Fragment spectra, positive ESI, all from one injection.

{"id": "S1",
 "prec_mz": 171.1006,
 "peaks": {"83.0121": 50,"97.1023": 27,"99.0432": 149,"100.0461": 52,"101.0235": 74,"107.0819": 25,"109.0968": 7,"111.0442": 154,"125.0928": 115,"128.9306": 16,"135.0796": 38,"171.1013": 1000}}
Likely formula C9H14O3 ([M+H]+, ion C9H15O3+). Estimated probability 0.78. It comes off at 4.2 min.
Peak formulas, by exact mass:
  83.0121 C4H3O2+ (C5H12O lost)
  97.1023 C7H13+ (C2H2O3 lost)
  99.0432 C5H7O2+ (C4H8O lost)
  101.0235 C4H5O3+ (C5H10 lost)
  111.0442 C6H7O2+ (C3H8O lost)
  135.0796 C9H11O+ (2 H2O lost)
  171.1013 C9H15O3+ (precursor)

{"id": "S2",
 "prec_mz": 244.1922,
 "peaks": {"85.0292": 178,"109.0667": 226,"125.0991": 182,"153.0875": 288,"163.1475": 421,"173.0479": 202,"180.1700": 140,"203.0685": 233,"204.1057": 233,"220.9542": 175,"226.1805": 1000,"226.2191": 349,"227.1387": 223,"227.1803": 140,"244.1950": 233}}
The ion is C13H26NO3+. A better scan would help confirm this. It comes off at 4.2 min.

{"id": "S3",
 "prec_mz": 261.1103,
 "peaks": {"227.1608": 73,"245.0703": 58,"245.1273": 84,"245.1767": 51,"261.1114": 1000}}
Best ion formula, uncertain: C13H18NaO4+. A better scan would help confirm this. It comes off at 4.2 min.

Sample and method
Organism: Homo sapiens
Mass spectrometer: maXis
Preparation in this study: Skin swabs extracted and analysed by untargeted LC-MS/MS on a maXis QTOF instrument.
Run details: material: skin swab; clinical group: psoriasis
Data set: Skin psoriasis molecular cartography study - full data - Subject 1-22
Keywords: Skin, Psoriasis
Accession: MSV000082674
